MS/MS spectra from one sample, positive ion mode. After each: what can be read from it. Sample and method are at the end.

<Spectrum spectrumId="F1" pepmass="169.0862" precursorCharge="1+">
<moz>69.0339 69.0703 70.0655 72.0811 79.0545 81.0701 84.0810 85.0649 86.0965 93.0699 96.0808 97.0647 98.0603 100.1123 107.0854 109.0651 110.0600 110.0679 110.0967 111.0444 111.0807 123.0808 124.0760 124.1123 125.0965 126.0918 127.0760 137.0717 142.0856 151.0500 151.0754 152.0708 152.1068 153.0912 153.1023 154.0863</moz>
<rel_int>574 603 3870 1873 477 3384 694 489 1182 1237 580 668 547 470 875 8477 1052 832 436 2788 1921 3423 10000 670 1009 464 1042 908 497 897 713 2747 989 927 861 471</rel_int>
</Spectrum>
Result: Losses from the precursor: C2H2O to 127.0760, CO2 to 125.0965, CH2O2 to 123.0808, C2H4O2 to 109.0651. Small ions: 137.0717 C7H9N2O+, 127.0760 C7H11O2+, 125.0965 C8H13O+, 124.0760 C7H10NO+, 123.0808 C8H11O+, 111.0807 C7H11O+, 111.0444 C6H7O2+, 110.0600 C6H8NO+, 109.0651 C7H9O+, 107.0854 C8H11+, 98.0603 C5H8NO+, 97.0647 C6H9O+, 96.0808 C6H10N+, 93.0699 C7H9+, 81.0701 C6H9+, 69.0703 C5H9+, 69.0339 C4H5O+. No formula scored well. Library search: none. tR 91 s.

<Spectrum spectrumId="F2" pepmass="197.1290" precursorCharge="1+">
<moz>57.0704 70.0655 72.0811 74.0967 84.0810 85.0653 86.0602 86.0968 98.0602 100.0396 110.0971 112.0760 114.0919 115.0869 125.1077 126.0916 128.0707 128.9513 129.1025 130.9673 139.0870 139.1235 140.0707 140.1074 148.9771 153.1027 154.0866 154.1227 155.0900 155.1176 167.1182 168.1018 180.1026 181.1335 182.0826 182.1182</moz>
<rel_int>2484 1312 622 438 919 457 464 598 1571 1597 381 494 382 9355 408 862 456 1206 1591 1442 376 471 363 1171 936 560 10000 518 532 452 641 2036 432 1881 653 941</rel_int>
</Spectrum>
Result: Best ion formula, uncertain: C10H17N2O2+. Estimated probability 0.76. tR 94 s.
Assigned peaks: m/z 57.0704 C4H9+; m/z 70.0655 C4H8N+; m/z 72.0811 C4H10N+; m/z 74.0967 C4H12N+; m/z 84.0810 C5H10N+; m/z 85.0653 C5H9O+; m/z 86.0602 C4H8NO+; m/z 86.0968 C5H12N+; m/z 98.0602 C5H8NO+; m/z 100.0396 C4H6NO2+; m/z 112.0760 C6H10NO+; m/z 115.0869 C5H11N2O+; m/z 125.1077 C7H13N2+; m/z 126.0916 C7H12NO+; m/z 128.0707 C6H10NO2+; m/z 129.1025 C6H13N2O+; m/z 139.1235 C8H15N2+; m/z 140.1074 C8H14NO+; m/z 153.1027 C8H13N2O+; m/z 154.0866 C8H12NO2+; m/z 154.1227 C9H16NO+; m/z 155.1176 C8H15N2O+; m/z 167.1182 C9H15N2O+; m/z 168.1018 C9H14NO2+; m/z 180.1026 C10H14NO2+

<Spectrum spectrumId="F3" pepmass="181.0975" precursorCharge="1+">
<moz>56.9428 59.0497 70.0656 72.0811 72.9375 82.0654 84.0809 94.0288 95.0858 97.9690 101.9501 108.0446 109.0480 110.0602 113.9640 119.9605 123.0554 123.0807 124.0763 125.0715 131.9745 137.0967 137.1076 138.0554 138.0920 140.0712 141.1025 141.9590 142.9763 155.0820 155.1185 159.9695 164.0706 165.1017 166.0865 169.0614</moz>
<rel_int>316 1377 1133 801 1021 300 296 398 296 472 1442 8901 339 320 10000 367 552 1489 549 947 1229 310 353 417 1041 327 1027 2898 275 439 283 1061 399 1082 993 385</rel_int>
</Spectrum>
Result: The ion is C9H13N2O2+. This scan alone may not settle the call. Much of the strong signal is not assigned to this ion. tR 88 s.

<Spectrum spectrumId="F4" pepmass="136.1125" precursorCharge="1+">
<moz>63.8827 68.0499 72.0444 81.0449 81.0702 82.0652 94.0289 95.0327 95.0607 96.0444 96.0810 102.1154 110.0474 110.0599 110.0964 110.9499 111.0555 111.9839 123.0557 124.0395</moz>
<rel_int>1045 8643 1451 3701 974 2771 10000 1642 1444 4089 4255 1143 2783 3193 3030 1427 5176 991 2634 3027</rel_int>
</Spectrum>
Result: The ion is C9H14N+. This scan alone may not settle the call. Much of the strong signal is not assigned to this ion. tR 96 s.

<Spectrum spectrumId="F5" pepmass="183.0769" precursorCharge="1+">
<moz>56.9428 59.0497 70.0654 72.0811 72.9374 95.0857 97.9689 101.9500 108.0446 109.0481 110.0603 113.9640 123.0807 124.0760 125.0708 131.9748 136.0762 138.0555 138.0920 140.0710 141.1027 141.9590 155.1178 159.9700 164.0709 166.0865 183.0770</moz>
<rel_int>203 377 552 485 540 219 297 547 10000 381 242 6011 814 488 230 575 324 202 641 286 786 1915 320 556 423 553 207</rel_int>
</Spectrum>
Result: C8H11N2O3+; most likely C8H10N2O3 as [M+H]+. No structure assigned. Estimated probability 0.87. tR 90 s.
Assigned peaks: m/z 70.0654 C4H8N+; m/z 108.0446 C6H6NO+; m/z 124.0760 C7H10NO+; m/z 183.0770 C8H11N2O3+ precursor

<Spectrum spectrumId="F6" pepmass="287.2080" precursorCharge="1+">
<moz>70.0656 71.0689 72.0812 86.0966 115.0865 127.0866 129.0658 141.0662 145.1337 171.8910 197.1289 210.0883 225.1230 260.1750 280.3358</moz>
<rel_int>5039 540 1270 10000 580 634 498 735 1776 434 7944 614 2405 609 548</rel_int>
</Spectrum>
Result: Candidate ion formulas, none certain: C13H27N4O3+ (score 0.79, explains 72%). Top candidate: [M+H]+ of C13H26N4O3. Assuming C13H27N4O3+: assigned ions: 197.1289 C10H17N2O2+, 145.1337 C7H17N2O+, 141.0662 C6H9N2O2+, 129.0658 C5H9N2O2+, 127.0866 C6H11N2O+, 115.0865 C5H11N2O+, 86.0966 C5H12N+, 72.0812 C4H10N+, 70.0656 C4H8N+. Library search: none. tR 87 s.

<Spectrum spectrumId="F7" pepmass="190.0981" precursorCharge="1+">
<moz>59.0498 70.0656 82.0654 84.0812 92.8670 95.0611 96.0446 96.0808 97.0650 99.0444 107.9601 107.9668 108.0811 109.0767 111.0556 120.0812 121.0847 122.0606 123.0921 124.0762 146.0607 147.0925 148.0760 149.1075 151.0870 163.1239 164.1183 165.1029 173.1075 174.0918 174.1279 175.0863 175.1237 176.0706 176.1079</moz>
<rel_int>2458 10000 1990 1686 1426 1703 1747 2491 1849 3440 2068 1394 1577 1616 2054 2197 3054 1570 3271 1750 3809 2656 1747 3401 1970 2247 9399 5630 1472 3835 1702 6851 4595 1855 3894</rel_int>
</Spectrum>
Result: Best ion formula, uncertain: C10H12N3O+. This scan alone may not settle the call. tR 86 s.

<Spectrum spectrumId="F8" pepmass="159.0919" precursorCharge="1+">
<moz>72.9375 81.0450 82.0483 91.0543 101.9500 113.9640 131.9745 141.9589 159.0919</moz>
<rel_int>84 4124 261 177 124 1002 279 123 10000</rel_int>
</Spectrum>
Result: Tentatively 5-benzyl-1H-imidazole, c1ccc(Cc2cnc[nH]2)cc1 (C10H10N2, [M+H]+). Likely class: Benzene and substituted derivatives. Estimated probability 0.65. tR 94 s.
Assigned peaks: m/z 81.0450 C4H5N2+; m/z 91.0543 C7H7+; m/z 159.0919 C10H11N2+ precursor
Chance of each structure for C10H10N2 [M+H]+: 5-benzyl-1H-imidazole, c1ccc(Cc2cnc[nH]2)cc1: 0.65; not listed: 0.35

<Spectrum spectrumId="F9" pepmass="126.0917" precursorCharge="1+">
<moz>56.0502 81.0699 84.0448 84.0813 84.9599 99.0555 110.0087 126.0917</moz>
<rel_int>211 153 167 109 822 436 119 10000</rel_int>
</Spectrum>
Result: Best ion formula, uncertain: C7H12NO+. tR 87 s.

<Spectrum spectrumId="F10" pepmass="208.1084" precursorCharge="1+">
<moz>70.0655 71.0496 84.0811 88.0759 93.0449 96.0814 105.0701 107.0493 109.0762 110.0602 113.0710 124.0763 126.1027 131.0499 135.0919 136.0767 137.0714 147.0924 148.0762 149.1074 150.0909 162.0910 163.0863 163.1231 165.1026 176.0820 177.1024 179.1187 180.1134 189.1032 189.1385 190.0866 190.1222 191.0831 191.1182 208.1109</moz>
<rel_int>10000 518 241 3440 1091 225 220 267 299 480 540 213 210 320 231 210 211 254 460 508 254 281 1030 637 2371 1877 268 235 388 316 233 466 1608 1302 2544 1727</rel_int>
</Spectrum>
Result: Best ion formula, uncertain: C10H14N3O2+. Estimated probability 0.88. tR 88 s.
Assigned peaks: m/z 70.0655 C4H8N+; m/z 71.0496 C4H7O+; m/z 88.0759 C4H10NO+; m/z 93.0449 C5H5N2+; m/z 110.0602 C6H8NO+; m/z 113.0710 C5H9N2O+; m/z 148.0762 C9H10NO+; m/z 149.1074 C9H13N2+; m/z 163.0863 C9H11N2O+; m/z 165.1026 C9H13N2O+; m/z 176.0820 C9H10N3O+; m/z 208.1109 C10H14N3O2+ precursor

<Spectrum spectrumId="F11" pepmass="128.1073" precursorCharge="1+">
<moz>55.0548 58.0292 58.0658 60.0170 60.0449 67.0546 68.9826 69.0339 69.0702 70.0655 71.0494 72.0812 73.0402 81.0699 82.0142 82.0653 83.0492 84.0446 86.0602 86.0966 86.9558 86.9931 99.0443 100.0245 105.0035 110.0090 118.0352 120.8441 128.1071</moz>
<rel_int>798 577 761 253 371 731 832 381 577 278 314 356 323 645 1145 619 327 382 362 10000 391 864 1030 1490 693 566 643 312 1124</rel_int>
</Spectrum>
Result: C7H14NO+; most likely C7H13NO as [M+H]+. No structure assigned. Estimated probability 0.78. tR 92 s.
Assigned peaks: m/z 55.0548 C4H7+; m/z 58.0292 C2H4NO+; m/z 58.0658 C3H8N+; m/z 67.0546 C5H7+; m/z 69.0702 C5H9+; m/z 81.0699 C6H9+; m/z 82.0653 C5H8N+; m/z 86.0966 C5H12N+; m/z 128.1071 C7H14NO+ precursor

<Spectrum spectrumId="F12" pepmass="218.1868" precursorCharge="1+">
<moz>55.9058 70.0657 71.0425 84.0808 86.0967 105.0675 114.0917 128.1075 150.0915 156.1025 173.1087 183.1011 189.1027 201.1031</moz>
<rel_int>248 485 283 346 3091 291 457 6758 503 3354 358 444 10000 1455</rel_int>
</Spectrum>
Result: Best ion formula, uncertain: C10H24N3O2+. tR 92 s.

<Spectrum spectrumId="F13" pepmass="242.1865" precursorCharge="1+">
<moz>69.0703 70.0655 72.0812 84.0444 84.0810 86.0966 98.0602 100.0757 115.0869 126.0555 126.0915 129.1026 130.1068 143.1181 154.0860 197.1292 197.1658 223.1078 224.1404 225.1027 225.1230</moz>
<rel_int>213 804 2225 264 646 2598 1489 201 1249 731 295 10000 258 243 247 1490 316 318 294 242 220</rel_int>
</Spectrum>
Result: The ion is C12H24N3O2+. Likely class: Carboxylic acids and derivatives. This scan alone may not settle the call. Estimated probability 0.96. tR 99 s.
Assigned peaks: m/z 70.0655 C4H8N+; m/z 72.0812 C4H10N+; m/z 84.0810 C5H10N+; m/z 86.0966 C5H12N+; m/z 98.0602 C5H8NO+; m/z 115.0869 C5H11N2O+; m/z 126.0555 C6H8NO2+; m/z 129.1026 C6H13N2O+; m/z 197.1292 C10H17N2O2+
Chance of each structure: isoleucyl-lysine, CCC(C)C(N)C(=O)NC(CCCCN)C(=O)O as [M+H-H2O]+: 0.08; 3-(4-aminobutyl)-6-(2-methylpropyl)piperazine-2,5-dione, CC(C)CC1NC(=O)C(CCCCN)NC1=O as [M+H]+: 0.07; not listed: 0.85

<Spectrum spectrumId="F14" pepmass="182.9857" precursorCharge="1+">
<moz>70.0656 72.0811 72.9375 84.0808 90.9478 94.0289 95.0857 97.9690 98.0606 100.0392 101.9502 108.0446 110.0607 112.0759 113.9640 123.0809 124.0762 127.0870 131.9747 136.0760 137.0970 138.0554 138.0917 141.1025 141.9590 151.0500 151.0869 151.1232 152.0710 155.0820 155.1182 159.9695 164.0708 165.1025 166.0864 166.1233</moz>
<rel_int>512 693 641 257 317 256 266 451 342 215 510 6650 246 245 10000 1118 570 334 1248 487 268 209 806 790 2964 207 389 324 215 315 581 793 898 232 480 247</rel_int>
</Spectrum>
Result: Likely iron adduct ion: FeC5H7N2O2+. Estimated probability 0.87. tR 92 s.

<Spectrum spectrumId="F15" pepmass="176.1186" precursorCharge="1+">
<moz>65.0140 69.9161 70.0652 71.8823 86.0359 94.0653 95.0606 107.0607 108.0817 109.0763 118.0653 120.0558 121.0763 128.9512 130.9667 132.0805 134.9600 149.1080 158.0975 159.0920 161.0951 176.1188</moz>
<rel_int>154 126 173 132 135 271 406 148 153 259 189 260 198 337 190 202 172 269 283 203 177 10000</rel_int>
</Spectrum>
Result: Best ion formula, uncertain: C10H14N3+. Estimated probability 0.70. tR 91 s.
Assigned peaks: m/z 65.0140 C3HN2+; m/z 70.0652 C4H8N+; m/z 94.0653 C6H8N+; m/z 95.0606 C5H7N2+; m/z 107.0607 C6H7N2+; m/z 108.0817 C7H10N+; m/z 109.0763 C6H9N2+; m/z 118.0653 C8H8N+; m/z 120.0558 C6H6N3+; m/z 121.0763 C7H9N2+; m/z 132.0805 C9H10N+; m/z 149.1080 C9H13N2+; m/z 159.0920 C10H11N2+; m/z 161.0951 C9H11N3+•; m/z 176.1188 C10H14N3+ precursor

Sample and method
Source: Homo sapiens
Instrument: Q Exactive
Treatment: hydrogen peroxide bleaching
Material: tooth crown (enamel and dentin)
Method: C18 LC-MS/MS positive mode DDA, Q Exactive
Title: phase 3 300 human teeth samples
